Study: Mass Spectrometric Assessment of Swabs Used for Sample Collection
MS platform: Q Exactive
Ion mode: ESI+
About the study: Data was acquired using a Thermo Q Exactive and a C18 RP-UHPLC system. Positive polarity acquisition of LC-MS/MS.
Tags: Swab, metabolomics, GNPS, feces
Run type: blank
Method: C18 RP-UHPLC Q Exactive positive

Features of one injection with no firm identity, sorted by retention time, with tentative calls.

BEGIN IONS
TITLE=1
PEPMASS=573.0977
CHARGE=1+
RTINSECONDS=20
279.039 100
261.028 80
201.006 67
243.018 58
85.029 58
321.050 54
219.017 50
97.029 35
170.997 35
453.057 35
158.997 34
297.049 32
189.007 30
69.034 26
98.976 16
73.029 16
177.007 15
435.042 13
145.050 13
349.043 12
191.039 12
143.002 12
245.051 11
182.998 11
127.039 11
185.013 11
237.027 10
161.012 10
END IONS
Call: By mass alone: 127.039 C6H7O3+, 97.029 C5H5O2+, 85.029 C4H5O2+, 73.029 C3H5O2+, 69.034 C4H5O+.

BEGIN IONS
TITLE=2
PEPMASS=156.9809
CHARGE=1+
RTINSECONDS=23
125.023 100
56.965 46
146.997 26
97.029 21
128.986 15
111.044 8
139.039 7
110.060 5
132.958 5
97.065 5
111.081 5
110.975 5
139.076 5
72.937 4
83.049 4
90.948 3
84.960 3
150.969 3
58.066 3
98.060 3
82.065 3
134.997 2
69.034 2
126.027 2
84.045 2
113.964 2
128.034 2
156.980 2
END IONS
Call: Neutral losses: CO to 128.986.

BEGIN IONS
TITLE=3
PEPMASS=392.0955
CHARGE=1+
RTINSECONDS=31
392.094 100 precursor
230.043 87 C10H9NNaO4+
203.053 24 C6H12NaO6+
149.024 10 C8H5O3+
207.031 7
283.984 7
201.020 5
193.961 5
130.038 5
146.912 5
217.123 5 C14H17O2+
167.070 5 C9H11O3+
145.036 5
71.050 4 C4H7O+
END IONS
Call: Likely formula C16H19NO9 ([M+Na]+, ion C16H19NNaO9+). This scan alone may not settle the call.
Structure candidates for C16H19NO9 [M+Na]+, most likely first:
- O=C(O)CC1(OC2OC(CO)C(O)C(O)C2O)C(=O)Nc2ccccc21: 0.15
- none of these: 0.85

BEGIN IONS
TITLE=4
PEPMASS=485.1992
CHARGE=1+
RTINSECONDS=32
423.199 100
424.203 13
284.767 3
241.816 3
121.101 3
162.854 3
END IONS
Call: Ranked ion formulas (unconfirmed): C29H30N2O3P+ (score 0.25, explains 75%).

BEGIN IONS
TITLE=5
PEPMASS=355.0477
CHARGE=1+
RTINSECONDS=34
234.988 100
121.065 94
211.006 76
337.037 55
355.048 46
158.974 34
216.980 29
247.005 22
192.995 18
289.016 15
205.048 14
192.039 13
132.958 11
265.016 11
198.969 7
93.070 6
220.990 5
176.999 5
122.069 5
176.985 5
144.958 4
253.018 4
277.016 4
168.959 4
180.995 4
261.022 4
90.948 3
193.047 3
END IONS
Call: Neutral losses: H2O to 337.037, C6H10O5 to 192.995. By mass alone: 121.065 C8H9O+, 93.070 C7H9+.

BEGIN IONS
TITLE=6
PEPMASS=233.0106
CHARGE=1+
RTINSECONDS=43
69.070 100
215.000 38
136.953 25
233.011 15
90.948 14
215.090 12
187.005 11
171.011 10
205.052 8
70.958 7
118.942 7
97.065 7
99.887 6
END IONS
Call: Probably not a sample metabolite as such: iron adduct ion, FeC7H13O5+.

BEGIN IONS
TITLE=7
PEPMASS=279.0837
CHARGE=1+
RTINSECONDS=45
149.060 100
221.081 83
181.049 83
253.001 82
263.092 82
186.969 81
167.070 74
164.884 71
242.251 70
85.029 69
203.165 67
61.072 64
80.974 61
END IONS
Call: Best ion formula, uncertain: C12H16NaO6+. Another ion of the same compound would help confirm this. Much of the strong signal is not assigned to this ion.

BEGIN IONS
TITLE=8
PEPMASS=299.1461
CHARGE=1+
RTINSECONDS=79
299.146 100 precursor
281.135 12 C13H22NaO5+ (loss of H2O)
181.086 10 C10H13O3+
251.126 7 C12H20NaO4+ (loss of CH4O2)
271.026 2
225.110 2 C10H18NaO4+ (loss of C3H6O2)
211.005 2
93.070 2 C7H9+
167.070 1
83.049 1 C5H7O+
211.059 1
69.034 1 C4H5O+
239.948 1
165.093 1
END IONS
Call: Best ion formula, uncertain: C13H24NaO6+.

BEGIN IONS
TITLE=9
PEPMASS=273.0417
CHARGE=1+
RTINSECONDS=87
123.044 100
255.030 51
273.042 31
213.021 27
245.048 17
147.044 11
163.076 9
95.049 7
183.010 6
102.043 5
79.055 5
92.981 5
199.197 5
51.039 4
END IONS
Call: Neutral losses: CO to 245.048, C2H4O2 to 213.021. Ranked ion formulas (unconfirmed): C8H11F2O8+ (score 0.57, explains 74%); C5H14N4O5PS+ (score 0.32, explains 85%). If right, neutral C8H10F2O8, [M+H]+. Assuming C8H11F2O8+: fragment formulas: 255.030 C8H9F2O7+, 245.048 C7H11F2O7+, 213.021 C6H7F2O6+, 183.010 C5H5F2O5+, 123.044 C7H7O2+, 95.049 C6H7O+, 92.981 CHO5+.

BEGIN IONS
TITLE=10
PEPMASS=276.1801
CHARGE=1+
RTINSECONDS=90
276.181 100 precursor
199.097 99 C10H15O4+ (loss of C3H11NO)
87.044 28 C4H7O2+
217.108 26 C10H17O5+ (loss of C3H9N)
157.086 12 C8H13O3+
155.071 11
253.881 10
127.075 6 C7H11O2+
244.060 6
214.046 5
145.065 5 C10H9O+
END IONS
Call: Likely formula C13H26NO5 ([M]+, ion C13H26NO5+).
Structure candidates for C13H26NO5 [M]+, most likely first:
- C[N+](C)(C)CCOC(=O)CC(O)CCCCC(=O)O (in silico): 0.13
- none of these: 0.87

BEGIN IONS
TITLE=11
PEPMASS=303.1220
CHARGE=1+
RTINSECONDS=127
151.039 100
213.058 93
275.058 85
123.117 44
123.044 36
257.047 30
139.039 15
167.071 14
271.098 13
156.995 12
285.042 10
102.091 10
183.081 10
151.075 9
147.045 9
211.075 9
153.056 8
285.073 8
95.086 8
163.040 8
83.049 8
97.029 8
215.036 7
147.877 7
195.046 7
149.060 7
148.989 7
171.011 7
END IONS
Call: Best ion formula, uncertain: C17H19O5+.

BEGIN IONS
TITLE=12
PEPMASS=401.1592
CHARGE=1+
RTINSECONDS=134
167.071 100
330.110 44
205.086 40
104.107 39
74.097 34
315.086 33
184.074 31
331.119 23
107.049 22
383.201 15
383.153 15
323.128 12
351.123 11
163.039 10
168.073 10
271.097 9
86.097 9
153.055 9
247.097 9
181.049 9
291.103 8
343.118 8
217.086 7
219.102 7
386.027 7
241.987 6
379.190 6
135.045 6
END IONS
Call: By mass alone: 107.049 C7H7O+, 104.107 C5H14NO+, 86.097 C5H12N+, 74.097 C4H12N+. Possible markers: 104.107 (choline).

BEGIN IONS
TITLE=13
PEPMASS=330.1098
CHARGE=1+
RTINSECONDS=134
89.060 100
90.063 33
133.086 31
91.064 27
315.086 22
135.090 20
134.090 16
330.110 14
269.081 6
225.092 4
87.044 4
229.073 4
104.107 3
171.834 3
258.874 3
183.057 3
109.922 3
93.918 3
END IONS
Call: By mass alone: 133.086 C6H13O3+, 89.060 C4H9O2+. Possible markers: 133.086 (polyethylene glycol unit), 89.060 (polyethylene glycol unit).

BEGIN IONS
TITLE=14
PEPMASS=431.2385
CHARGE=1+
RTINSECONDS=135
269.186 100 C14H25N2O3+
113.071 13 C5H9N2O+
431.238 12 precursor
70.065 3
95.060 3
181.050 3
322.351 3
120.140 3
376.313 2
130.080 2
60.068 2
144.102 2
232.786 2
81.070 2
83.049 2
END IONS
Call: Best ion formula, uncertain: C20H35N2O8+.

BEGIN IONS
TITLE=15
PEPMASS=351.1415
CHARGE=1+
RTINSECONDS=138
351.142 100 precursor
87.044 34 C4H7O2+
89.060 5 C4H9O2+
281.099 4 C12H18NaO6+ (loss of C4H6O)
167.070 3 C9H11O3+
315.088 2
99.044 2 C5H7O2+
69.034 2 C4H5O+
95.049 2 C6H7O+
107.085 2 C8H11+
83.049 1 C5H7O+
108.990 1 C3H2NaO3+
85.029 1 C4H5O2+
END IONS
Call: Best ion formula, uncertain: C16H24NaO7+. Another ion of the same compound would help confirm this.

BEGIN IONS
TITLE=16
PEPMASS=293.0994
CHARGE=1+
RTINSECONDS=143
293.100 100 precursor
275.125 13
202.108 8
231.100 8 C12H16NaO3+ (loss of CH2O3)
143.094 8
123.080 6 C8H11O+
81.070 6 C6H9+
163.111 5 C11H15O+
271.018 3
85.065 3 C5H9O+
208.997 3
93.070 3 C7H9+
95.086 3 C7H11+
71.049 3 C4H7O+
251.008 3
145.050 3 C6H9O4+
105.070 3 C8H9+
109.066 3 C7H9O+
269.017 3
149.096 3 C10H13O+
145.101 2
135.081 2 C9H11O+
83.049 2 C5H7O+
123.117 2 C9H15+
99.044 2 C5H7O2+
97.065 2 C6H9O+
107.086 2 C8H11+
243.146 2
END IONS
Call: Best ion formula, uncertain: C13H18NaO6+.

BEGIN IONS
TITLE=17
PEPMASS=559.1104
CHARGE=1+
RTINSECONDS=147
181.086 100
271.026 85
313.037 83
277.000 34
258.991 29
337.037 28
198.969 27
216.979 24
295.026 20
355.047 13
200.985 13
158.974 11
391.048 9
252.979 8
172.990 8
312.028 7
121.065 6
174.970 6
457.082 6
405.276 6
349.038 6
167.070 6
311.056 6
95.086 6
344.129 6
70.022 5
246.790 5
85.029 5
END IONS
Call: Ranked ion formulas (unconfirmed): C23H27O14S+ (score 0.88, explains 91%). Assuming C23H27O14S+: fragment formulas: 457.082 C19H21O11S+, 391.048 C18H15O8S+, 355.047 C15H15O8S+, 349.038 C16H13O7S+, 337.037 C15H13O7S+, 313.037 C13H13O7S+, 311.056 C17H11O6+, 295.026 C13H11O6S+, 277.000 C9H9O8S+, 271.026 C11H11O6S+, 258.991 C9H7O7S+, 216.979 C7H5O6S+, 200.985 C7H5O5S+, 181.086 C10H13O3+, 174.970 C5H3O5S+, 172.990 C6H5O4S+, 167.070 C9H11O3+, 158.974 C5H3O4S+, 121.065 C8H9O+, 95.086 C7H11+, 85.029 C4H5O2+.

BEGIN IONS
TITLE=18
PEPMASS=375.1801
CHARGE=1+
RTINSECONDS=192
89.060 100
137.060 84 C8H9O2+
167.071 49 C9H11O3+
163.076 46 C10H11O2+
133.086 34
177.091 29 C11H13O2+
375.182 26 precursor
90.063 18
151.076 17 C9H11O2+
261.043 16
123.080 15 C8H11O+
193.086 14 C11H13O3+
109.065 14 C7H9O+
107.085 12 C8H11+
133.065 8 C9H9O+
83.049 8 C5H7O+
95.086 8 C7H11+
131.049 7 C9H7O+
99.044 7 C5H7O2+
135.080 7 C9H11O+
177.113 7
163.112 7 C11H15O+
119.086 7 C9H11+
95.049 7 C6H7O+
131.085 6 C10H11+
125.096 6 C8H13O+
134.089 6
97.065 6 C6H9O+
END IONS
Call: Likely formula C21H26O6 ([M+H]+, ion C21H27O6+).

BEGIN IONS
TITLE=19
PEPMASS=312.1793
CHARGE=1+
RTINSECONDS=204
312.181 100 precursor
108.081 90 C7H10N+
150.092 72 C9H12NO+
168.102 59 C9H14NO2+
266.175 55 C15H24NO3+ (loss of CH2O2)
71.086 48 C5H11+
99.081 39 C6H11O+
196.097 28 C10H14NO3+
151.039 24 C8H7O3+
105.034 24 C7H5O+
149.060 15 C9H9O2+
284.030 13
107.086 12 C8H11+
209.117 10 C12H17O3+
266.020 10
214.108 9 C10H16NO4+ (loss of C6H10O)
294.171 9 C16H24NO4+ (loss of H2O)
240.003 9
248.165 9 C15H22NO2+ (loss of CH2O2 + H2O)
213.986 8
125.060 7 C7H9O2+
221.081 7
106.037 7
206.058 7
150.984 7
167.107 6 C10H15O2+
93.070 6 C7H9+
109.101 6 C8H13+
END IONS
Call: Best ion formula, uncertain: C16H26NO5+.
